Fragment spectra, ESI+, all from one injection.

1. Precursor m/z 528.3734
59.051 : 0.03; 85.102 : 0.01; 87.045 : 0.07 <C4H7O2+>; 101.059 : 0.01; 111.044 : 0.01
115.076 : 0.01; 117.092 : 0.03 <C6H13O2+>; 129.054 : 0.01 <C6H9O3+>; 145.082 : 0.01; 175.132 : 0.02 <C9H19O3+>
195.036 : 0.02; 203.127 : 0.04 <C10H19O4+>; 233.175 : 0.03 <C12H25O4+>; 261.172 : 0.01; 291.220 : 0.01
311.255 : 0.04; 319.209 : 0.01; 329.271 : 0.01; 334.191 : 0.01; 424.183 : 0.01
450.984 : 0.03; 467.966 : 0.01; 493.378 : 0.01; 493.399 : 0.02; 511.349 : 0.26 <C25H51O10+ (NH3 lost)>
511.473 : 0.23; 528.372 : 1.00 <precursor>
Interpretation: Tentative composition C25H54NO10+. The call may need more than this one scan. (p = 0.51). Elutes at 15.7 min.

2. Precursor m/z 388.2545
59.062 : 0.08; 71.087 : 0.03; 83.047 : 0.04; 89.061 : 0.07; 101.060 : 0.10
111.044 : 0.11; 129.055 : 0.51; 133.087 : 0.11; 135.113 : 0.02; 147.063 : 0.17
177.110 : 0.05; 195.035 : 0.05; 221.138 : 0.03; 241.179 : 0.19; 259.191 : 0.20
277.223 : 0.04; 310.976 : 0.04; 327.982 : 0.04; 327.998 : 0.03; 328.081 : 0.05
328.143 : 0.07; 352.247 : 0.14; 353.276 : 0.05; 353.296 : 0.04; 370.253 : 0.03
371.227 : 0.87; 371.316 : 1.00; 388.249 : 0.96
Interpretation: Neutral losses: NH3 to 371.227. Fragments with one fitting formula: 89.061 C4H9O2+. No formula scored well. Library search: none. Elutes at 16.0 min.

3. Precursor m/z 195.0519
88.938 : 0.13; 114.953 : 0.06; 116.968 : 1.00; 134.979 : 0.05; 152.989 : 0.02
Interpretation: Reads as inorganic or metal-containing ion. (p = 0.80). Elutes at 16.6 min.

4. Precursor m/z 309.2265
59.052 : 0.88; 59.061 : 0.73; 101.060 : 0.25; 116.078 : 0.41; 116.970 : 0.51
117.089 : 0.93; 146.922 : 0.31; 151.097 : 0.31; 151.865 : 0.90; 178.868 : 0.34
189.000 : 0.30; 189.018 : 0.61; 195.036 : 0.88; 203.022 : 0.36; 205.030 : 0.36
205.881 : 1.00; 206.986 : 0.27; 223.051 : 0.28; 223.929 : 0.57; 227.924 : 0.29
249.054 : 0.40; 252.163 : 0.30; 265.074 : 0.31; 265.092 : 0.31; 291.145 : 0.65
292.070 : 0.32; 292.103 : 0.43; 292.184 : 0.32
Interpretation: Fragments with one fitting formula: 59.061 C2H7N2+. No formula scored well. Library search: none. Elutes at 18.0 min.

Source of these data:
Sample origin: Homo sapiens
This injection: run type: standard; material: lipid standards; method: positive mode
Dataset: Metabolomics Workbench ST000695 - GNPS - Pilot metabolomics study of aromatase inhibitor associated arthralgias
